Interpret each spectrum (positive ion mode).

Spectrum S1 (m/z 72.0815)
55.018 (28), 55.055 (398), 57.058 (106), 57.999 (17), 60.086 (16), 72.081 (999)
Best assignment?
Best ion formula, uncertain: C4H10N+. Retention time: 8.5 min.
Fragment ions: 55.055: C4H7+ loss of NH3; 72.081: C4H10N+ precursor

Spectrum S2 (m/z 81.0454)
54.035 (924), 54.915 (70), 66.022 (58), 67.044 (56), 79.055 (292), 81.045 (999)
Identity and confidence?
Likely formula C4H4N2 ([M+H]+, ion C4H5N2+). A better scan would help confirm this. Retention time: 8.4 min.
Chance of each structure for C4H4N2 [M+H]+: Pyridazine, c1ccnnc1 (0.41); Pyrimidine, c1cncnc1 (0.08); Pyrazine, c1cnccn1 (0.06); something else (0.45)
Fragment ions: 54.035: C3H4N+ loss of HCN; 81.045: C4H5N2+ precursor

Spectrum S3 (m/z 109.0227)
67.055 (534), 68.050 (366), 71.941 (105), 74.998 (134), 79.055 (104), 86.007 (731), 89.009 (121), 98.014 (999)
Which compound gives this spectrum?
No formula scored well. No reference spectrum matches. Retention time: 8.4 min.

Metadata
Instrument: Q Exactive Plus
Preparation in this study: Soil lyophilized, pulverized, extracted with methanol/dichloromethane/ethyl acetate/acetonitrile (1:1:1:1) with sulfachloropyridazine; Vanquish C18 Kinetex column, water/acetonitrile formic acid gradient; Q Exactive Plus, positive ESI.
Material: backyard soil
Method: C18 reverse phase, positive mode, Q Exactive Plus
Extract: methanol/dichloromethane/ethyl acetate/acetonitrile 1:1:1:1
Setting: city: Binger
State: OK
Data set: Universtiy of Oklahoma USA soils 2019
Tags: soil, citizen science
